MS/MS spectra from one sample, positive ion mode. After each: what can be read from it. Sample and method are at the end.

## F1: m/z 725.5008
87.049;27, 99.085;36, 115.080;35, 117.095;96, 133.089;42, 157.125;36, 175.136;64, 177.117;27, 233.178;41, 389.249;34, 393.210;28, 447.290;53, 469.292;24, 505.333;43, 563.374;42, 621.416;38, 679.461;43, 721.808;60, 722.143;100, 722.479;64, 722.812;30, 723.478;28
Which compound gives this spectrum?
Losses from the precursor: C2H6O to 679.461. Retention time: 9.7 min.

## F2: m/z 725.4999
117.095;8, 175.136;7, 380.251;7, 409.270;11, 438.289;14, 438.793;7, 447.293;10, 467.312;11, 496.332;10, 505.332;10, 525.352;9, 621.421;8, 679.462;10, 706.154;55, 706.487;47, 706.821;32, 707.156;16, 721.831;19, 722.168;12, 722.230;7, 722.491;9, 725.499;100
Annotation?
Losses from the precursor: C2H6O to 679.462. Retention time: 11.4 min.

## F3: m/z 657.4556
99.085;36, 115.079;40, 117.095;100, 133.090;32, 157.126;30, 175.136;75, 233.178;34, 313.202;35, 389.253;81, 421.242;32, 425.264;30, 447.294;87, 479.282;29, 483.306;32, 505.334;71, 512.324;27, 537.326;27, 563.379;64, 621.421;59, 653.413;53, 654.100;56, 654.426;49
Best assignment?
Tentative composition C34H66NaO10+. This spectrum alone may not be enough to confirm it. Some main peaks are unassigned, so the spectrum may be mixed. Retention time: 9.5 min.

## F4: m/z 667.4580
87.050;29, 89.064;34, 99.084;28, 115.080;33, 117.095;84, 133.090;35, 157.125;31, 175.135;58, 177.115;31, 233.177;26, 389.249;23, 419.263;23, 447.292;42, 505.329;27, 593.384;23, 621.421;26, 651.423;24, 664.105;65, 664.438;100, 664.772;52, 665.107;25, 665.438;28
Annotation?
Losses from the precursor: C2H6O to 621.421. Retention time: 9.2 min.

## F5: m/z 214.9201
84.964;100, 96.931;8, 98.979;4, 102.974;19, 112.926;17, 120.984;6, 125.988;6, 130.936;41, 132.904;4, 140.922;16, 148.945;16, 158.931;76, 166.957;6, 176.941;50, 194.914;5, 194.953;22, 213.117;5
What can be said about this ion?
Reads as inorganic or metal-containing ion. (p = 0.80). Retention time: 12.5 min.

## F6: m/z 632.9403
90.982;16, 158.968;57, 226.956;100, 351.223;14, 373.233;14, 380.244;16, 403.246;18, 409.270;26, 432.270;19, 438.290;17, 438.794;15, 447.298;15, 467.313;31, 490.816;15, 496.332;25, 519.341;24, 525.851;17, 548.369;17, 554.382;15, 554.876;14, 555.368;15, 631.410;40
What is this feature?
Reads as inorganic or metal-containing ion. A better scan would help confirm this. (p = 0.62). Retention time: 11.8 min.

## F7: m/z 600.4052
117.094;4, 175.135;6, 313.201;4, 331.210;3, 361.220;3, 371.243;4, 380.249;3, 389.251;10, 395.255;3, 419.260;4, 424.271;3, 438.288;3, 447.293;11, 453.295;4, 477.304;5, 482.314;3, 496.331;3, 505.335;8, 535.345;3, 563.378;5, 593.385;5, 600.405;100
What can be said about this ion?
No confident match or formula. Retention time: 9.7 min.

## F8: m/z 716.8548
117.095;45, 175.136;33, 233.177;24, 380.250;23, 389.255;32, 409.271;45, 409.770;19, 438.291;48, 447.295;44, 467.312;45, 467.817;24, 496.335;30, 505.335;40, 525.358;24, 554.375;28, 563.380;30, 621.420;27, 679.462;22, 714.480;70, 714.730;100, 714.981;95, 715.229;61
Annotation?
Not annotated. Retention time: 11.7 min.

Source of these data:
Source: Mus musculus
Acquired on: impact
Treatment: uninfected control
Extract: 50% methanol
Material: feces
Health: healthy
Method: LC-MS C18 positive ESI, maXis Impact
Time: day 35 post-infection
Infection phase: post
Latitude and longitude as deposited: 32.84 N, 117.26 W
Repository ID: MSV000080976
